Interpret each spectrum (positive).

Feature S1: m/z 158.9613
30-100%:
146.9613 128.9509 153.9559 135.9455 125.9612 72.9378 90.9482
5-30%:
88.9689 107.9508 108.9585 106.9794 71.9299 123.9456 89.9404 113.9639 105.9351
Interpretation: Likely inorganic or metal-containing ion. Eluted at 254 s.

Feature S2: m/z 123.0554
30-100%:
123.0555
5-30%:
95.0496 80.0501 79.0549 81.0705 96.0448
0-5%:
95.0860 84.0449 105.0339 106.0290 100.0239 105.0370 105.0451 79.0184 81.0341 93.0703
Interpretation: Likely formula C6H6N2O ([M+H]+, ion C6H7N2O+). Eluted at 255 s.

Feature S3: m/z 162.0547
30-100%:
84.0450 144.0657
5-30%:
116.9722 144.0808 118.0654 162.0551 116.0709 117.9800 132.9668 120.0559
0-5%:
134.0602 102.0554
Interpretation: Composition C9H8NO2+; not identified further. Eluted at 255 s.

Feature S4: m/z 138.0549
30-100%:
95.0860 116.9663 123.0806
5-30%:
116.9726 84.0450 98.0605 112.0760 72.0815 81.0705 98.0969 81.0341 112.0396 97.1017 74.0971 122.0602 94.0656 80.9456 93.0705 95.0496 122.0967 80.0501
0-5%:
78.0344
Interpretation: Tentative composition C7H8NO2+. May be an in-source fragment. Some main peaks are unassigned, so the spectrum may be mixed. Eluted at 256 s.

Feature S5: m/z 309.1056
30-100%:
166.0476 [C6H9NNaO3+ (loss of C6H9NO3)] 139.0589 138.0551 [C7H8NO2+ (loss of C5H10NNaO4)]
5-30%:
187.0798 169.0688 144.0654 [C6H10NO3+ (loss of C6H8NNaO3)] 126.0549 [C6H8NO2+ (loss of C6H10NNaO4)] 277.1117 145.0690 127.0588
0-5%:
168.0656 [C8H10NO3+ (loss of C4H8NNaO3)] 84.0450 [C4H6NO+] 186.0756 [C8H12NO4+ (loss of C4H6NNaO2)]
Interpretation: Tentative composition C12H18N2NaO6+. This ion alone may not settle the call. Eluted at 258 s.

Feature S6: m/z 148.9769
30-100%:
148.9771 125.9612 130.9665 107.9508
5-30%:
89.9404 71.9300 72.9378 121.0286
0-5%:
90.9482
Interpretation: Likely inorganic or metal-containing ion. Eluted at 258 s.

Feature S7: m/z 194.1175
30-100%:
194.1176 [C11H16NO2+ precursor] 135.0442 [C8H7O2+ (loss of C3H9N)]
5-30%:
107.0496 [C7H7O+ (loss of C4H9NO)]
Interpretation: [M]+ of C11H16NO2; a weak lead is (4-carboxyphenyl)methyl-trimethylazanium, C[N+](C)(C)Cc1ccc(C(=O)O)cc1 or something close to it. Eluted at 259 s.
Candidates for C11H16NO2 [M]+, with the chance of each: (4-carboxyphenyl)methyl-trimethylazanium, C[N+](C)(C)Cc1ccc(C(=O)O)cc1, p=34%; (3-carboxyphenyl)methyl-trimethylazanium, C[N+](C)(C)Cc1cccc(C(=O)O)c1, p=6%; not listed, p=60%

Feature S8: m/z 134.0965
30-100%:
134.0965 [C9H12N+ precursor] 119.0732 [C8H9N+•]
5-30%:
74.9382 105.0703 [C8H9+ (loss of CH3N)] 115.9643 106.0656 [C7H8N+ (loss of C2H4)] 92.9486
0-5%:
74.0242 93.0706 [C7H9+ (loss of C2H3N)] 74.0608 92.0709 116.0710 88.0397 110.9589 91.0548 [C7H7+ benzyl/tropylium] 118.0652 [C8H8N+ (loss of CH4)] 79.0548 [C6H7+ (piece *c1ccccc1)]
Interpretation: [M+H-H2O]+ of C9H13NO, probably Halostachine, CNCC(O)c1ccccc1. Eluted at 259 s.
Candidates for C9H13NO [M+H-H2O]+, with the chance of each: Halostachine, CNCC(O)c1ccccc1, p=80%; not listed, p=20%

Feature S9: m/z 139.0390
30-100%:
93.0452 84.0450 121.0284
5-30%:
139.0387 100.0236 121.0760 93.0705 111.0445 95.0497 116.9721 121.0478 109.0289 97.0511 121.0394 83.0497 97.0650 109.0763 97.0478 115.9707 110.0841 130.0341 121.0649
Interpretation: Likely formula C7H6O3 ([M+H]+, ion C7H7O3+). Eluted at 260 s.

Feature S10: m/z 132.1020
30-100%:
86.0970 [C5H12N+ (loss of CH2O2)]
5-30%:
72.9378 90.9482 113.9640 84.0450 [C4H6NO+ (loss of C2H8O)] 72.0815 [C4H10N+ (loss of C2H4O2)]
0-5%:
108.9587
Interpretation: [M+H]+ of C6H13NO2; a weak lead is Leucine, CC(C)CC(N)C(=O)O or something close to it. Class: Carboxylic acids and derivatives. Eluted at 261 s.
Candidates for C6H13NO2 [M+H]+, with the chance of each: Leucine, CC(C)CC(N)C(=O)O, p=66%; Isoleucine, CCC(C)C(N)C(=O)O, p=6%; not listed, p=28%

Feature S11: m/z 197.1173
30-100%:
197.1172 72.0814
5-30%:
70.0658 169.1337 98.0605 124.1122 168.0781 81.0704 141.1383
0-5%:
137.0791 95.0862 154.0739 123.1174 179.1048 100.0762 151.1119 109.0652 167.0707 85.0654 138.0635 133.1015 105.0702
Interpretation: Mass differences fit C2H2O3 to 123.1174. Fragments with one fitting formula: 167.0707 C9H11O3+, 151.1119 C10H15O+, 133.1015 C10H13+, 124.1122 C8H14N+, 123.1174 C9H15+, 109.0652 C7H9O+, 105.0702 C8H9+, 95.0862 C7H11+, 85.0654 C5H9O+, 81.0704 C6H9+. No confident formula. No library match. Eluted at 262 s.

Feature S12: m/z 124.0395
30-100%:
124.0395 [C6H6NO2+ precursor]
5-30%:
96.0449 [C5H6NO+ (loss of CO)] 96.0812 80.0500 [C5H6N+ (loss of CO2)]
0-5%:
112.0397 79.0548 82.0657 94.0656 81.0533 81.0705 78.0342 [C5H4N+ (loss of CH2O2)] 109.0523 106.0654
Interpretation: Likely formula C6H5NO2 ([M+H]+, ion C6H6NO2+). A better scan would help confirm this. Eluted at 263 s.
Candidates for C6H5NO2 [M+H]+, with the chance of each: nicotinic acid, O=C(O)c1cccnc1, p=37%; Isonicotinic acid, O=C(O)c1ccncc1, p=4%; not listed, p=59%

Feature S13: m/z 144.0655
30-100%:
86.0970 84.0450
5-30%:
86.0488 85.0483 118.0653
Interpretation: Composition C6H10NO3+; not identified further. Some main peaks are unassigned, so the spectrum may be mixed. Eluted at 265 s.

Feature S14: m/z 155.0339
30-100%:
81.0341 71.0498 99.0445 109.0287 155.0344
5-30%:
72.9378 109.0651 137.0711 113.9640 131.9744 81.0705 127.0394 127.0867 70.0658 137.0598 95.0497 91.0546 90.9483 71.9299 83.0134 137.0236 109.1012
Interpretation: Mass differences fit CO to 127.0394, CH2O2 to 109.0287, C2H2O3 to 81.0341. Fragments with one fitting formula: 127.0394 C6H7O3+, 109.0287 C6H5O2+, 99.0445 C5H7O2+, 95.0497 C6H7O+, 81.0341 C5H5O+. No confident formula. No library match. Eluted at 266 s.

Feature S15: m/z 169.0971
30-100%:
169.0975 [C8H13N2O2+ precursor] 70.0658 [C4H8N+ (loss of C4H5NO2)]
5-30%:
98.0605 [C5H8NO+ (loss of C3H5NO)] 111.0444 [C6H7O2+ (loss of C2H6N2)] 85.0766 [C4H9N2+ (loss of C4H4O2)] 95.0859 [C7H11+ (loss of CH2N2O2)] 141.1021 [C7H13N2O+ (loss of CO)] 123.0808 127.0586 81.0705 [C6H9+ (loss of C2H4N2O2)] 151.0866 [C8H11N2O+ (loss of H2O)] 95.0497 [C6H7O+ (loss of C2H6N2O)] 72.0451 [C3H6NO+ (loss of C5H7NO)] 109.0655 [C7H9O+ (loss of CH4N2O)] 150.0779 151.1231 109.1014
0-5%:
97.0402 [C4H5N2O+ (loss of C4H8O)] 141.0740 127.0870 [C6H11N2O+ (loss of C2H2O)] 151.0752 84.0449 [C4H6NO+ (loss of C4H7NO)]
Interpretation: Tentatively Cyclo(-Ala-Pro), CC1N=C(O)C2CCCN2C1=O (C8H12N2O2, [M+H]+). Eluted at 267 s.
Candidates for C8H12N2O2 [M+H]+, with the chance of each: Cyclo(-Ala-Pro), CC1N=C(O)C2CCCN2C1=O, p=59%; not listed, p=41%

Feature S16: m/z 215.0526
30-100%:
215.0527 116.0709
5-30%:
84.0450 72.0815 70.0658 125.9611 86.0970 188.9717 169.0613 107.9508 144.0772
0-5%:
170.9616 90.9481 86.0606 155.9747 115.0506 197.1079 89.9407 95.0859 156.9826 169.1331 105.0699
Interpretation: Fragments with one fitting formula: 169.0613 C7H9N2O3+, 144.0772 C5H10N3O2+, 84.0450 C4H6NO+. No confident formula. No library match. Eluted at 267 s.

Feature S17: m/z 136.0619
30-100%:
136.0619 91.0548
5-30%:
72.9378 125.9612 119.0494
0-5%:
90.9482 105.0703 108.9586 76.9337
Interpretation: Composition C5H6N5+; not identified further. Eluted at 268 s.

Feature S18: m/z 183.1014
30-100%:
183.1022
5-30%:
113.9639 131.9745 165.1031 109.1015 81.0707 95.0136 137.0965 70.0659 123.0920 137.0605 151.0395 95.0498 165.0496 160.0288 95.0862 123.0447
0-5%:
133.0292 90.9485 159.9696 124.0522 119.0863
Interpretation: Mass differences fit CH2O2 to 137.0965, C2H6O to 137.0605, CH2O2 + H2O to 119.0863, C2H2O3 to 109.1015. Fragments with one fitting formula: 137.0965 C9H13O+, 123.0920 C7H11N2+, 123.0447 C7H7O2+, 109.1015 C8H13+. No confident formula. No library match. Eluted at 269 s.

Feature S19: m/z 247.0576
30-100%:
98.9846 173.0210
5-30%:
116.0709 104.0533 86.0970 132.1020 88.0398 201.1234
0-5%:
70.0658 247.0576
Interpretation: Fragments with one fitting formula: 116.0709 C5H10NO2+, 88.0398 C3H6NO2+, 86.0970 C5H12N+. No confident formula. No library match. Eluted at 270 s.

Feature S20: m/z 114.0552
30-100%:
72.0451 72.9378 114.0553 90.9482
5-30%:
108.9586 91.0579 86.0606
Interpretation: Composition C5H8NO2+; not identified further. A better scan would help confirm this. Eluted at 271 s.

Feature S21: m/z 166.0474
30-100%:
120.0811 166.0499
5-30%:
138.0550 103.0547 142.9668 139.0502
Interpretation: Tentative composition C8H8NO3+. Some main peaks are unassigned, so the spectrum may be mixed. Eluted at 271 s.

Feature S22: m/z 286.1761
30-100%:
173.0921 [C7H13N2O3+ (loss of C6H11NO)] 70.0658 [C4H8N+] 116.0710 [C5H10NO2+ (loss of C8H14N2O2)]
5-30%:
86.0970 [C5H12N+] 143.1182 [C7H15N2O+ (loss of C6H9NO3)] 72.0815 [C4H10N+] 286.1760 [C13H24N3O4+ precursor] 124.0761 [C7H10NO+ (loss of C6H14N2O3)] 268.1183 222.1128 [C12H16NO3+ (loss of CH8N2O)]
0-5%:
211.1444 [C11H19N2O2+ (loss of C2H5NO2)] 183.1499 [C10H19N2O+ (loss of C3H5NO3)]
Interpretation: [M+H]+ of C13H23N3O4; a weak lead is Ile-Pro-Gly, CCC(C)C(N)C(=O)N1CCCC1C(=O)NCC(=O)O or something close to it. Eluted at 272 s.
Candidates for C13H23N3O4 [M+H]+, with the chance of each: Leu-Pro-Gly, CC(C)CC(N)C(=O)N1CCCC1C(=O)NCC(=O)O, p=30%; Ile-Pro-Gly, CCC(C)C(N)C(=O)N1CCCC1C(=O)NCC(=O)O, p=10%; not listed, p=60%

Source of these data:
Mass spectrometer: Q Exactive
Extract: methanol
Medium: YMS
Run type: medium control
Study: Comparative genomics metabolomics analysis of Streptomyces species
